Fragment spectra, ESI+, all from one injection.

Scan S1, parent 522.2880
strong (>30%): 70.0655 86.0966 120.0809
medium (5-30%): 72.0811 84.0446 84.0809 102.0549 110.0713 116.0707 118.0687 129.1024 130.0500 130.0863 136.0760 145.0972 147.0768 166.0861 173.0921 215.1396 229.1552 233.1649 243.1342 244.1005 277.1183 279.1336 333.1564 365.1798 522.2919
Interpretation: C23H41N5NaO7+; most likely C23H41N5O7 as [M+Na]+. No structure assigned. This ion alone may not settle the call. Confidence 0.78. Eluted at 126 s.
Peaks: 522.2919 = C23H41N5NaO7+ (precursor); 365.1798 = C15H26N4NaO5+ (loss of C8H15NO2); 279.1336 = C14H19N2O4+; 277.1183 = C14H17N2O4+; 244.1005 = C6H15N5NaO4+; 243.1342 = C11H19N2O4+; 233.1649 = C14H21N2O+; 173.0921 = C7H13N2O3+; 166.0861 = C9H12NO2+; 147.0768 = C5H11N2O3+; 145.0972 = C6H13N2O2+; 136.0760 = C8H10NO+; 130.0863 = C6H12NO2+; 130.0500 = C5H8NO3+; 129.1024 = C6H13N2O+; 120.0809 = C8H10N+; 116.0707 = C5H10NO2+; 110.0713 = C5H8N3+; 102.0549 = C4H8NO2+; 86.0966 = C5H12N+; 84.0809 = C5H10N+; 84.0446 = C4H6NO+; 72.0811 = C4H10N+; 70.0655 = C4H8N+

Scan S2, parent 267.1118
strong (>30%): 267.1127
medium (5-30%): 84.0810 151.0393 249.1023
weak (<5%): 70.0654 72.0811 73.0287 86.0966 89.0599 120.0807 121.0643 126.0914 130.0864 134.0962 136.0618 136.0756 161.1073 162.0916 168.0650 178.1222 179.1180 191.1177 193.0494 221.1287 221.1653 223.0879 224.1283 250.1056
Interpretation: Mass differences fit H2O to 249.1023. Fragments with one fitting formula: 161.1073 C10H13N2+, 134.0962 C9H12N+, 120.0807 C8H10N+, 89.0599 C4H9O2+, 86.0966 C5H12N+, 84.0810 C5H10N+, 73.0287 C3H5O2+, 72.0811 C4H10N+, 70.0654 C4H8N+. Possible markers: 120.0807 (phenylalanine immonium), 89.0599 (polyethylene glycol unit), 86.0966 (leucine or isoleucine immonium). Eluted at 129 s.

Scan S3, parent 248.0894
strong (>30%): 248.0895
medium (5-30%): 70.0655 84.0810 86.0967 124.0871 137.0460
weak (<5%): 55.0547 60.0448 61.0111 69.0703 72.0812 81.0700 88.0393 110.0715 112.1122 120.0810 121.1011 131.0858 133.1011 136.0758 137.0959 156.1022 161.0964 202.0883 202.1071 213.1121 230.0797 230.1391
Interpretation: Tentative composition C11H15NNaO4+. Confidence 0.70. Eluted at 129 s.
Peaks: 248.0895 = C11H15NNaO4+ (precursor); 230.0797 = C11H13NNaO3+ (loss of H2O); 161.0964 = C11H13O+ (loss of H2NNaO3); 156.1022 = C8H14NO2+ (loss of C3HNaO2); 137.0959 = C9H13O+ (loss of C2H2NNaO3); 136.0758 = C8H10NO+ (loss of C3H5NaO3); 133.1011 = C10H13+ (loss of CH2NNaO4); 131.0858 = C10H11+ (loss of CH4NNaO4); 121.1011 = C9H13+ (loss of C2H2NNaO4); 120.0810 = C8H10N+ (loss of C3H5NaO4); 112.1122 = C7H14N+ (loss of C4HNaO4); 88.0393 = C3H6NO2+ (loss of C8H9NaO2); 86.0967 = C5H12N+ (loss of C6H3NaO4); 84.0810 = C5H10N+ (loss of C6H5NaO4); 81.0700 = C6H9+ (loss of C5H6NNaO4); 72.0812 = C4H10N+ (loss of C7H5NaO4); 70.0655 = C4H8N+ (loss of C7H7NaO4); 69.0703 = C5H9+ (loss of C6H6NNaO4); 60.0448 = C2H6NO+ (loss of C9H9NaO3); 55.0547 = C4H7+ (loss of C7H8NNaO4)

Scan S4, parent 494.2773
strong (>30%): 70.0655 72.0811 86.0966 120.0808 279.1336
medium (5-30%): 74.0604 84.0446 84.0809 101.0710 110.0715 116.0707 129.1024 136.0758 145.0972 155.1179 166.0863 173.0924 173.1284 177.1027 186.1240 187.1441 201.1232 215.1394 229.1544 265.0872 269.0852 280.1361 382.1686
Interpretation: Fragments with one fitting formula: 145.0972 C6H13N2O2+, 120.0808 C8H10N+, 116.0707 C5H10NO2+, 101.0710 C4H9N2O+, 86.0966 C5H12N+, 84.0809 C5H10N+, 84.0446 C4H6NO+, 74.0604 C3H8NO+, 72.0811 C4H10N+, 70.0655 C4H8N+. Possible markers: 120.0808 (phenylalanine immonium), 86.0966 (leucine or isoleucine immonium), 84.0809 (lysine or pipecolate immonium). Eluted at 126 s.

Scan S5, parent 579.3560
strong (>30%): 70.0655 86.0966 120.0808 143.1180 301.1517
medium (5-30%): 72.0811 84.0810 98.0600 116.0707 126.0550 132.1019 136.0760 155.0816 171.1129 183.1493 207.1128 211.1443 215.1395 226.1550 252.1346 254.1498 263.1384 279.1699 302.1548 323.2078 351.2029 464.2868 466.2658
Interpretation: Fragments with one fitting formula: 136.0760 C8H10NO+, 120.0808 C8H10N+, 116.0707 C5H10NO2+, 86.0966 C5H12N+, 84.0810 C5H10N+, 72.0811 C4H10N+, 70.0655 C4H8N+. Possible markers: 120.0808 (phenylalanine immonium), 86.0966 (leucine or isoleucine immonium), 70.0655 (proline immonium). Eluted at 132 s.

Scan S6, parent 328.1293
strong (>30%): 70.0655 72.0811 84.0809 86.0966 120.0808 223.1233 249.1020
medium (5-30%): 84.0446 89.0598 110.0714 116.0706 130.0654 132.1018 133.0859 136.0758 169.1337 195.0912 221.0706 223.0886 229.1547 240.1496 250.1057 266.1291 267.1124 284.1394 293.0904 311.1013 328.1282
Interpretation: Tentative composition C17H18N3O4+. Confidence 0.57. Eluted at 130 s.
Peaks: 328.1282 = C17H18N3O4+ (precursor); 311.1013 = C17H15N2O4+ (loss of NH3); 284.1394 = C16H18N3O2+ (loss of CO2); 267.1124 = C16H15N2O2+ (loss of CH3NO2); 266.1291 = C16H16N3O+ (loss of CH2O3); 249.1020 = C16H13N2O+ (loss of CH5NO3); 240.1496 = C15H18N3+ (loss of C2O4); 223.1233 = C15H15N2+ (loss of C2H3NO4); 221.0706 = C14H9N2O+ (loss of C3H9NO3); 195.0912 = C13H11N2+ (loss of C4H7NO4); 136.0758 = C8H10NO+ (loss of C9H8N2O3); 130.0654 = C9H8N+ (loss of C8H10N2O4); 120.0808 = C8H10N+; 116.0706 = C5H10NO2+; 110.0714 = C5H8N3+; 86.0966 = C5H12N+; 84.0809 = C5H10N+; 84.0446 = C4H6NO+; 72.0811 = C4H10N+; 70.0655 = C4H8N+

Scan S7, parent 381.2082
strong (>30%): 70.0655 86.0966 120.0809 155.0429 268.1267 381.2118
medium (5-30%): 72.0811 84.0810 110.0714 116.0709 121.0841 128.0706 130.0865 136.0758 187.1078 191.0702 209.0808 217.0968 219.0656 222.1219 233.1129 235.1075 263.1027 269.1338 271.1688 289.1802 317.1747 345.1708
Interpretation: Tentatively Leu-Asn-Ile, CCC(C)C(NC(=O)C(CC(N)=O)NC(=O)C(N)CC(C)C)C(=O)O or a related isomer (C16H30N4O5, [M+Na]+). Confidence 0.50. Eluted at 130 s.
Peaks: 381.2118 = C16H30N4NaO5+ (precursor); 268.1267 = C10H19N3NaO4+ (loss of C6H11NO); 233.1129 = C9H17N2O5+ (loss of C7H13N2Na); 222.1219 = C9H17N3NaO2+ (loss of C7H13NO3); 191.0702 = C11H11O3+ (loss of C5H19N4NaO2); 187.1078 = C8H15N2O3+ (loss of C8H15N2NaO2); 155.0429 = C4H8N2NaO3+; 136.0758 = C8H10NO+; 130.0865 = C6H12NO2+; 128.0706 = C6H10NO2+; 120.0809 = C8H10N+; 116.0709 = C5H10NO2+; 110.0714 = C5H8N3+; 86.0966 = C5H12N+; 84.0810 = C5H10N+; 72.0811 = C4H10N+; 70.0655 = C4H8N+

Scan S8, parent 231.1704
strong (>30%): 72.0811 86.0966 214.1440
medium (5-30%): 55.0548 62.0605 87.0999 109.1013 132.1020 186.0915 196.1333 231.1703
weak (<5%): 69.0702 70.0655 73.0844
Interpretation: C11H23N2O3+; most likely C11H22N2O3 as [M+H]+. No structure assigned. Likely class: Carboxylic acids and derivatives. Confidence 1.00. Eluted at 128 s.
Candidates for C11H22N2O3 [M+H]+, with the chance of each: Valylleucine, CC(C)CC(NC(=O)C(N)C(C)C)C(=O)O, p=0.17; ValylIsoleucine, CCC(C)C(NC(=O)C(N)C(C)C)C(=O)O, p=0.11; none of these, p=0.72
Peaks: 231.1703 = C11H23N2O3+ (precursor); 214.1440 = C11H20NO3+ (loss of NH3); 196.1333 = C11H18NO2+ (loss of H2O + NH3); 132.1020 = C6H14NO2+ (loss of C5H9NO); 109.1013 = C8H13+ (loss of C3H10N2O3); 86.0966 = C5H12N+ (loss of C6H11NO3); 72.0811 = C4H10N+ (loss of C7H13NO3); 69.0702 = C5H9+ (loss of C6H14N2O3); 62.0605 = C2H8NO+ (loss of C9H15NO2); 55.0548 = C4H7+ (loss of C7H16N2O3)

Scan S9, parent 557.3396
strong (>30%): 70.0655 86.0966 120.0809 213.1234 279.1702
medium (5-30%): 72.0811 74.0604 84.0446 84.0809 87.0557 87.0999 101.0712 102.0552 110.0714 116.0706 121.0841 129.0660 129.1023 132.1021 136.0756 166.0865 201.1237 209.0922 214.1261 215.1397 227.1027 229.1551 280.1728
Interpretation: Fragments with one fitting formula: 132.1021 C6H14NO2+, 129.0660 C5H9N2O2+, 120.0809 C8H10N+, 116.0706 C5H10NO2+, 102.0552 C4H8NO2+, 101.0712 C4H9N2O+, 87.0557 C3H7N2O+, 86.0966 C5H12N+, 84.0809 C5H10N+, 84.0446 C4H6NO+, 74.0604 C3H8NO+, 72.0811 C4H10N+, 70.0655 C4H8N+. Possible markers: 120.0809 (phenylalanine immonium), 86.0966 (leucine or isoleucine immonium), 84.0809 (lysine or pipecolate immonium). Eluted at 134 s.

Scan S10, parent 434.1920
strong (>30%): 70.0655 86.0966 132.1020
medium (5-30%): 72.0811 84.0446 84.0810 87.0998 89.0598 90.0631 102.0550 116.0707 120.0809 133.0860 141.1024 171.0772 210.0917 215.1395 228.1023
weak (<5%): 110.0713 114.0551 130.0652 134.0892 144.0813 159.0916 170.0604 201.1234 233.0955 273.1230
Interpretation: Tentative composition C21H28N3O7+. Confidence 0.53. Eluted at 127 s.
Peaks: 273.1230 = C15H17N2O3+ (loss of C6H11NO4); 228.1023 = C14H14NO2+; 215.1395 = C10H19N2O3+; 210.0917 = C14H12NO+; 201.1234 = C9H17N2O3+; 171.0772 = C7H11N2O3+; 170.0604 = C11H8NO+; 159.0916 = C10H11N2+; 144.0813 = C10H10N+; 141.1024 = C7H13N2O+; 133.0860 = C6H13O3+; 132.1020 = C6H14NO2+; 130.0652 = C9H8N+; 120.0809 = C8H10N+; 116.0707 = C5H10NO2+; 114.0551 = C5H8NO2+; 110.0713 = C5H8N3+; 102.0550 = C4H8NO2+; 89.0598 = C4H9O2+; 86.0966 = C5H12N+; 84.0810 = C5H10N+; 84.0446 = C4H6NO+; 72.0811 = C4H10N+; 70.0655 = C4H8N+

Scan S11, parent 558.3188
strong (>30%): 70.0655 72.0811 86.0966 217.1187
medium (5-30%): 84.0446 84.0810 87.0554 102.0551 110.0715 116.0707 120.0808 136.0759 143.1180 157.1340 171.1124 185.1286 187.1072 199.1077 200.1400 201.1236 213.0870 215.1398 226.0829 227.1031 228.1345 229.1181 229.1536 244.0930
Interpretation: Fragments with one fitting formula: 157.1340 C8H17N2O+, 136.0759 C8H10NO+, 120.0808 C8H10N+, 116.0707 C5H10NO2+, 102.0551 C4H8NO2+, 87.0554 C3H7N2O+, 86.0966 C5H12N+, 84.0810 C5H10N+, 84.0446 C4H6NO+, 72.0811 C4H10N+, 70.0655 C4H8N+. Possible markers: 86.0966 (leucine or isoleucine immonium), 70.0655 (proline immonium). Eluted at 131 s.

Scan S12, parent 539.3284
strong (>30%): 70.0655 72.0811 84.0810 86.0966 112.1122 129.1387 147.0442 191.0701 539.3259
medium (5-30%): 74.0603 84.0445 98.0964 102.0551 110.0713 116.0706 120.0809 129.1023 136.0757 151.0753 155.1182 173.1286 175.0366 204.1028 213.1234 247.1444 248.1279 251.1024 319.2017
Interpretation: Fragments with one fitting formula: 155.1182 C8H15N2O+, 129.1387 C7H17N2+, 120.0809 C8H10N+, 116.0706 C5H10NO2+, 112.1122 C7H14N+, 102.0551 C4H8NO2+, 98.0964 C6H12N+, 86.0966 C5H12N+, 84.0810 C5H10N+, 84.0445 C4H6NO+, 74.0603 C3H8NO+, 72.0811 C4H10N+, 70.0655 C4H8N+. Possible markers: 120.0809 (phenylalanine immonium), 86.0966 (leucine or isoleucine immonium), 84.0810 (lysine or pipecolate immonium). Eluted at 129 s.

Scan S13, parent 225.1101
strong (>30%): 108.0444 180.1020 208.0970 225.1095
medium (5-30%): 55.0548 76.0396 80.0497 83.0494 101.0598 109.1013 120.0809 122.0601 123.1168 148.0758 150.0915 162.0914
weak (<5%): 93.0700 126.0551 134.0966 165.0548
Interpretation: Fragments with one fitting formula: 123.1168 C9H15+, 120.0809 C8H10N+, 109.1013 C8H13+, 83.0494 C5H7O+, 80.0497 C5H6N+, 76.0396 C2H6NO2+, 55.0548 C4H7+. Eluted at 128 s.

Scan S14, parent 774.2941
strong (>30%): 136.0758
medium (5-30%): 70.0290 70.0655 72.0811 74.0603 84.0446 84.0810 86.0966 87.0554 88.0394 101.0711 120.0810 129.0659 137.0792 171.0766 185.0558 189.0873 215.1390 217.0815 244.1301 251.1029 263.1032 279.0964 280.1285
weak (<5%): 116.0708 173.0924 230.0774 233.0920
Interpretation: Fragments with one fitting formula: 171.0766 C7H11N2O3+, 129.0659 C5H9N2O2+, 120.0810 C8H10N+, 101.0711 C4H9N2O+, 88.0394 C3H6NO2+, 87.0554 C3H7N2O+, 86.0966 C5H12N+, 84.0810 C5H10N+, 84.0446 C4H6NO+, 74.0603 C3H8NO+, 72.0811 C4H10N+, 70.0655 C4H8N+, 70.0290 C3H4NO+. Possible markers: 120.0810 (phenylalanine immonium), 86.0966 (leucine or isoleucine immonium), 70.0655 (proline immonium). Eluted at 132 s.

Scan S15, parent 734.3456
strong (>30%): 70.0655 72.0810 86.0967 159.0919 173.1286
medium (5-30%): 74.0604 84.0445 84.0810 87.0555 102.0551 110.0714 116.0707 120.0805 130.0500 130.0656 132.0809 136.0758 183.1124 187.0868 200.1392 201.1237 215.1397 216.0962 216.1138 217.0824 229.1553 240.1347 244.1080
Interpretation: Fragments with one fitting formula: 159.0919 C10H11N2+, 132.0809 C9H10N+, 130.0656 C9H8N+, 130.0500 C5H8NO3+, 120.0805 C8H10N+, 116.0707 C5H10NO2+, 102.0551 C4H8NO2+, 87.0555 C3H7N2O+, 86.0967 C5H12N+, 84.0810 C5H10N+, 84.0445 C4H6NO+, 74.0604 C3H8NO+, 72.0810 C4H10N+, 70.0655 C4H8N+. Possible markers: 159.0919 (tryptophan immonium), 86.0967 (leucine or isoleucine immonium), 84.0810 (lysine or pipecolate immonium). Eluted at 128 s.

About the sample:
Source: Mus musculus
Mass spectrometer: QExactive
Preparation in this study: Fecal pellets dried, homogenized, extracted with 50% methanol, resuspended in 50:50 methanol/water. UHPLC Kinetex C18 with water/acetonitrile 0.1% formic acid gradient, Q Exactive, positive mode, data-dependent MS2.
Sample: strain: DBA/2J; time: 1 week; material: feces
Data set: Mouse Paroxetine administration
Keywords: fecal metabolome, paroxetine, mouse
